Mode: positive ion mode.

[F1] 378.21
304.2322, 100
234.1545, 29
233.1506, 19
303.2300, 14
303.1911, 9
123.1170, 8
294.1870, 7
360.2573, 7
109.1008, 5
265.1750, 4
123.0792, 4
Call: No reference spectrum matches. Formula: undetermined. Fragments with one fitting formula: 123.1170 C9H15+, 109.1008 C8H13+. tR 930 s.

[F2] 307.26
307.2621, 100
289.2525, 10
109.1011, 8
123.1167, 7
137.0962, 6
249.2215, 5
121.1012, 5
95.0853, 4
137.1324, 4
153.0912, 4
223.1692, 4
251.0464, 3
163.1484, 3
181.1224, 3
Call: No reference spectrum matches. Formula: undetermined. Fragments with one fitting formula: 95.0853 C7H11+. tR 933 s.

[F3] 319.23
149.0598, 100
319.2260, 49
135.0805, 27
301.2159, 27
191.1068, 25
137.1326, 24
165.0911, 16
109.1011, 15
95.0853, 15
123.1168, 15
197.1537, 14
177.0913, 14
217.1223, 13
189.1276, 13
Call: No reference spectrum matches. Formula: undetermined. Fragments with one fitting formula: 109.1011 C8H13+, 95.0853 C7H11+. tR 938 s.

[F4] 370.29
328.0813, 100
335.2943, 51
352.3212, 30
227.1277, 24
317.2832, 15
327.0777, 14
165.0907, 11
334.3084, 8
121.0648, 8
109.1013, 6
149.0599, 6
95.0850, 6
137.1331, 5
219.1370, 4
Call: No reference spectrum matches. Formula: undetermined. Fragments with one fitting formula: 121.0648 C8H9O+, 109.1013 C8H13+, 95.0850 C7H11+. tR 940 s.

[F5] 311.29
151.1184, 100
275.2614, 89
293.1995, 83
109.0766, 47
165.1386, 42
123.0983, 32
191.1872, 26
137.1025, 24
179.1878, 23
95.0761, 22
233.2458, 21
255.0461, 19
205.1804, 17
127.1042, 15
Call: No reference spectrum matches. Formula: undetermined. Fragments with one fitting formula: 109.0766 C6H9N2+. tR 951 s.

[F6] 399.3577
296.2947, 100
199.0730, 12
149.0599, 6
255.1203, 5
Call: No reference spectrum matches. Formula: undetermined. tR 960 s.

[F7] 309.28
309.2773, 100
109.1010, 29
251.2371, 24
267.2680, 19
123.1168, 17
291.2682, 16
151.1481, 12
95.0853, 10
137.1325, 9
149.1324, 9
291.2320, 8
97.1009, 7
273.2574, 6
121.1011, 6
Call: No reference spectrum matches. Formula: undetermined. Fragments with one fitting formula: 151.1481 C11H19+, 149.1324 C11H17+, 137.1325 C10H17+, 123.1168 C9H15+, 121.1011 C9H13+, 109.1010 C8H13+, 97.1009 C7H13+, 95.0853 C7H11+. tR 975 s.

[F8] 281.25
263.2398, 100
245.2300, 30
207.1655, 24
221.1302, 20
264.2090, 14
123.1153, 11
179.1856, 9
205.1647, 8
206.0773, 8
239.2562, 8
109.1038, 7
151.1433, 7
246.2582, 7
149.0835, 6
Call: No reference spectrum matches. Formula: undetermined. tR 977 s.

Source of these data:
Source: Homo sapiens
Instrument: LTQ Orbitrap Velos
Method: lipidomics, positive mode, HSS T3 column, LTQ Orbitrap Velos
Extract: MPLEx chloroform phase (lipids)
Treatment: icMERS-CoV infection
Material: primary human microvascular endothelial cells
Time: 48 h
Title: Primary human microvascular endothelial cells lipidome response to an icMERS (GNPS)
Keywords: omics, lipidomics, MERS-CoV
MassIVE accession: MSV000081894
